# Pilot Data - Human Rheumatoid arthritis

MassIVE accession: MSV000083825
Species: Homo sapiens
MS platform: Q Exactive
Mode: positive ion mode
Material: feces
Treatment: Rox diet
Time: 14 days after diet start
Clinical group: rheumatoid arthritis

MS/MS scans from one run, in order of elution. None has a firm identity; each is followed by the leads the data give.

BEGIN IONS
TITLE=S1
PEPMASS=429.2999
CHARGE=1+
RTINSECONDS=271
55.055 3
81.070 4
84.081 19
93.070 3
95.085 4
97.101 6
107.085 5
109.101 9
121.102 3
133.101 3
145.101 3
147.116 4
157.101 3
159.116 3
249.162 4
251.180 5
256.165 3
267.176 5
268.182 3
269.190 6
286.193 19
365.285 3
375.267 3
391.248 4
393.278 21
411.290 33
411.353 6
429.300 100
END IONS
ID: Neutral losses: H2O to 411.290. Small ions: 157.101 C12H13+, 145.101 C11H13+, 133.101 C10H13+, 121.102 C9H13+, 109.101 C8H13+, 107.085 C8H11+, 97.101 C7H13+, 95.085 C7H11+, 93.070 C7H9+, 84.081 C5H10N+, 81.070 C6H9+, 55.055 C4H7+. Possible markers: 84.081 (lysine or pipecolate immonium). No confident formula. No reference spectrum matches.

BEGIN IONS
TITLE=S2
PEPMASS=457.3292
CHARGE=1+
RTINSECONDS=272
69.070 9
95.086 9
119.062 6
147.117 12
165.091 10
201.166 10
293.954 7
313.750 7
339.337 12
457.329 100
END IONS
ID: Ion formula probably C27H46NaO4+. This scan alone may not settle the call.

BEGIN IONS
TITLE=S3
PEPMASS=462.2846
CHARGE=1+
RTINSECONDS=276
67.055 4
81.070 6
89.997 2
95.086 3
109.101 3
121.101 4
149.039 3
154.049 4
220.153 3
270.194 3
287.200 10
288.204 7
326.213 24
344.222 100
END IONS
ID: Ion formula probably C26H40NO6+.
Peak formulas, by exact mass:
  344.222 C21H30NO3+
  326.213 C21H28NO2+
  287.200 C19H27O2+
  81.070 C6H9+

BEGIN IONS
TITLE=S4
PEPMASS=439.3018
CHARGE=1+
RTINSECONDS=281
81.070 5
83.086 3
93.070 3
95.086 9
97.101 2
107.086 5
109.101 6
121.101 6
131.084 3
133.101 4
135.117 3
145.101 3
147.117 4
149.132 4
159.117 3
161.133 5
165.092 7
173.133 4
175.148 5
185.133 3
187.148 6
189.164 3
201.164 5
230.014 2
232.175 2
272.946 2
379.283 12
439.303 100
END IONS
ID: Small ions: 173.133 C13H17+, 165.092 C10H13O2+, 159.117 C12H15+, 149.132 C11H17+, 147.117 C11H15+, 145.101 C11H13+, 135.117 C10H15+, 121.101 C9H13+, 109.101 C8H13+, 107.086 C8H11+, 97.101 C7H13+, 95.086 C7H11+, 93.070 C7H9+, 83.086 C6H11+, 81.070 C6H9+. No confident formula. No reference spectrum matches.

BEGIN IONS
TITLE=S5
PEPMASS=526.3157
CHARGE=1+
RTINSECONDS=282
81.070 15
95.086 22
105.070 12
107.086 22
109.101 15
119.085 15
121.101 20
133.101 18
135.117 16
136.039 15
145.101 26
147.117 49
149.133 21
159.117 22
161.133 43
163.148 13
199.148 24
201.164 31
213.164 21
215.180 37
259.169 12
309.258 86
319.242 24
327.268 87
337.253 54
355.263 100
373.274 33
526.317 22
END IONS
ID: Ranked ion formulas (unconfirmed): C31H44NO6+ (score 0.87, explains 100%). Assuming C31H44NO6+: main product ions: 373.274 C24H37O3+, 355.263 C24H35O2+, 337.253 C24H33O+, 327.268 C23H35O+, 319.242 C24H31+, 309.258 C23H33+, 259.169 C17H23O2+, 215.180 C16H23+, 213.164 C16H21+, 201.164 C15H21+, 199.148 C15H19+, 163.148 C12H19+, 161.133 C12H17+, 159.117 C12H15+, 149.133 C11H17+, 147.117 C11H15+, 145.101 C11H13+, 135.117 C10H15+, 133.101 C10H13+, 121.101 C9H13+, 119.085 C9H11+, 109.101 C8H13+, 107.086 C8H11+, 105.070 C8H9+, 95.086 C7H11+, 81.070 C6H9+. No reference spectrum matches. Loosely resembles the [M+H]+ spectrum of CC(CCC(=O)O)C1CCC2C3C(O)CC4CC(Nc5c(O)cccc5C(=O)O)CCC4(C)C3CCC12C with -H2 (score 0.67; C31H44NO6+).

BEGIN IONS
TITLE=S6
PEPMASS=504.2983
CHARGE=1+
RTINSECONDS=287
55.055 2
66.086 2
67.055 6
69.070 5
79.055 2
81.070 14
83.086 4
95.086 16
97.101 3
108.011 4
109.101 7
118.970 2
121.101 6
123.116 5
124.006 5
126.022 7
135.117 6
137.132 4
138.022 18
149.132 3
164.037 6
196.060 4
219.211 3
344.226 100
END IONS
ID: Ion formula probably C25H46NO7S+.
Peak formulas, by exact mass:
  344.226 C18H34NO3S+
  196.060 C9H10NO4+
  164.037 C5H10NO3S+
  138.022 C3H8NO3S+
  137.132 C10H17+
  135.117 C10H15+
  126.022 C2H8NO3S+
  124.006 C2H6NO3S+
  123.116 C9H15+
  121.101 C9H13+
  109.101 C8H13+
  95.086 C7H11+
  83.086 C6H11+
  81.070 C6H9+
  69.070 C5H9+
  67.055 C5H7+

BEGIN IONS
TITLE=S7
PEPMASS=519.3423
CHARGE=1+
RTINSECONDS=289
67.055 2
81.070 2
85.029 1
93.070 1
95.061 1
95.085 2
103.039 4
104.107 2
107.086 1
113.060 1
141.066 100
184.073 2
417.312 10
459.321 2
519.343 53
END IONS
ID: Ranked ion formulas (unconfirmed): C29H47N2O6+ (score 0.81, explains 100%). Assuming C29H47N2O6+: peaks explained: 417.312 C25H41N2O3+, 141.066 C6H9N2O2+, 103.039 C4H7O3+. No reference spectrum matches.

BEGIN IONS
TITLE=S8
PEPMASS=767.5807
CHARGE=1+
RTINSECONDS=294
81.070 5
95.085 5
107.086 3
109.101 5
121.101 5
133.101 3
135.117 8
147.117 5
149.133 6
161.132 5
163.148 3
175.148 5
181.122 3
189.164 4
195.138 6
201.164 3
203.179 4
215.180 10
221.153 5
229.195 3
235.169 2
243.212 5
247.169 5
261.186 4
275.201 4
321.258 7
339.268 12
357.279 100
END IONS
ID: Tentatively CC(CCC(=O)OC1CCC2(C)C(CCC3C2CC(O)C2(C)C(C(C)CCC(=O)O)CCC32)C1)C1CCC2C3CCC4CC(O)CCC4(C)C3CC(O)C12C or a related isomer (C48H78O7, [M+H]+). Likely class: Steroids and steroid derivatives.
Peak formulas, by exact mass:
  357.279 C24H37O2+
  339.268 C24H35O+
  321.258 C24H33+
  247.169 C16H23O2+
  221.153 C14H21O2+
  215.180 C16H23+
  203.179 C15H23+
  195.138 C12H19O2+
  189.164 C14H21+
  175.148 C13H19+
  161.132 C12H17+
  149.133 C11H17+
  147.117 C11H15+
  135.117 C10H15+
  121.101 C9H13+
  109.101 C8H13+
  95.085 C7H11+
  81.070 C6H9+

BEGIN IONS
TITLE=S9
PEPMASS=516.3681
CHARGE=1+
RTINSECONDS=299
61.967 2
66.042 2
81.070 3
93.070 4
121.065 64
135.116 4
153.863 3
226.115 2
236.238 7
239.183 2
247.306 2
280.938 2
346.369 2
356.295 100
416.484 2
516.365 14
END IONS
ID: Ranked ion formulas (unconfirmed): C31H50NO5+ (score 0.86, explains 66%). Assuming C31H50NO5+: fragments: 356.295 C24H38NO+, 236.238 C16H30N+, 121.065 C8H9O+. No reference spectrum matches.

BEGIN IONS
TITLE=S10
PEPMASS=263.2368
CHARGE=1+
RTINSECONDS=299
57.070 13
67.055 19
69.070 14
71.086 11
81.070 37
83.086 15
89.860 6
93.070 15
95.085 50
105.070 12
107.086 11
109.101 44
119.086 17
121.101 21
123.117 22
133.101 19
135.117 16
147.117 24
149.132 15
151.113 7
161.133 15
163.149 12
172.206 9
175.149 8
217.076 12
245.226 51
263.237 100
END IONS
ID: Ion formula C18H31O+; adduct and structure open. Likely class: Fatty Acyls.
Peak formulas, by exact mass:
  263.237 precursor
  245.226 C18H29+ (H2O lost)
  175.149 C13H19+ (C5H12O lost)
  163.149 C12H19+
  161.133 C12H17+
  149.132 C11H17+
  147.117 C11H15+
  135.117 C10H15+
  133.101 C10H13+
  123.117 C9H15+
  121.101 C9H13+
  119.086 C9H11+
  109.101 C8H13+
  107.086 C8H11+
  105.070 C8H9+
  95.085 C7H11+
  93.070 C7H9+
  83.086 C6H11+
  81.070 C6H9+
  71.086 C5H11+
  69.070 C5H9+
  67.055 C5H7+
  57.070 C4H9+

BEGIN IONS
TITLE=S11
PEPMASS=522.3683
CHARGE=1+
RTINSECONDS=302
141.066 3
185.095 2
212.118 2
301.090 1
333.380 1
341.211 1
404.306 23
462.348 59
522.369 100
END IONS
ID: Likely formula C32H47N3O3 ([M+H]+, ion C32H48N3O3+).
Peak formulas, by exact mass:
  522.369 precursor
  462.348 C30H44N3O+ (C2H4O2 lost)
  404.306 C27H38N3+
  212.118 C13H14N3+
  141.066 C6H9N2O2+

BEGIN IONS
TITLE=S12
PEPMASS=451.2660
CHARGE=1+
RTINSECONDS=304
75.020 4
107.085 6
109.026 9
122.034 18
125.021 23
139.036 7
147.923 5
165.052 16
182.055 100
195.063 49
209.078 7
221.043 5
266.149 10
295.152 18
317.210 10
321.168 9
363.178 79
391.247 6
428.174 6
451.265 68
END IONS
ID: Likely formula C23H40O7 ([M+Na]+, ion C23H40NaO7+).
Peak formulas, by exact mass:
  451.265 precursor
  391.247 C23H35O5+ (H5NaO2 lost)
  363.178 C18H28NaO6+ (C5H12O lost)
  321.168 C16H26NaO5+
  317.210 C18H30NaO3+
  295.152 C14H24NaO5+
  221.043 C9H10NaO5+
  209.078 C9H14NaO4+
  195.063 C8H12NaO4+
  165.052 C7H10NaO3+
  139.036 C5H8NaO3+
  125.021 C4H6NaO3+
  109.026 C4H6NaO2+
  107.085 C8H11+

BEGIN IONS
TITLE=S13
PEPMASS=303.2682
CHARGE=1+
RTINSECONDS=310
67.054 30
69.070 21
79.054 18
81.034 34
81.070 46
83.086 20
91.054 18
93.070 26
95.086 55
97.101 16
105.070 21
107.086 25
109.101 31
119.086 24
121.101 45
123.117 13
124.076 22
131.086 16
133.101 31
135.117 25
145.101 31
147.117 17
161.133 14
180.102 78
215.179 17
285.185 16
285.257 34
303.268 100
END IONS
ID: Ion formula C21H35O+; adduct and structure open.
Peak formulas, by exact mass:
  303.268 precursor
  285.257 C21H33+ (H2O lost)
  215.179 C16H23+ (C5H12O lost)
  161.133 C12H17+
  147.117 C11H15+
  145.101 C11H13+
  135.117 C10H15+
  133.101 C10H13+
  131.086 C10H11+
  123.117 C9H15+
  121.101 C9H13+
  119.086 C9H11+
  109.101 C8H13+
  107.086 C8H11+
  105.070 C8H9+
  97.101 C7H13+
  95.086 C7H11+
  93.070 C7H9+
  91.054 C7H7+
  83.086 C6H11+
  81.070 C6H9+
  81.034 C5H5O+
  79.054 C6H7+
  69.070 C5H9+
  67.054 C5H7+

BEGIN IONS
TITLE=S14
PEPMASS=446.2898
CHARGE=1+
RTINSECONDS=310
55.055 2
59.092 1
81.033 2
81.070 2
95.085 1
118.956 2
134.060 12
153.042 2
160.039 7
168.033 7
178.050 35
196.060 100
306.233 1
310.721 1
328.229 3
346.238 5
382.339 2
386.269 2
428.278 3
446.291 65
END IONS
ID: Ion formula probably C26H40NO5+.
Peak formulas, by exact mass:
  446.291 precursor
  346.238 C21H32NO3+
  196.060 C9H10NO4+
  178.050 C9H8NO3+
  160.039 C9H6NO2+
  134.060 C8H8NO+

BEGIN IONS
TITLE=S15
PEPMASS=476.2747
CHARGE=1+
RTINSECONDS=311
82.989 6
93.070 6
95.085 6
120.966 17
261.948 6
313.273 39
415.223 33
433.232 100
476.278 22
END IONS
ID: Tentatively the lipid LPE 16:0 (C21H44NO7P, [M+Na]+).
Peak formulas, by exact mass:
  476.278 precursor
  433.232 C19H39NaO7P+ (C2H5N lost)
  415.223 C19H37NaO6P+ (C2H7NO lost)
  313.273 C19H37O3+
  95.085 C7H11+
  93.070 C7H9+
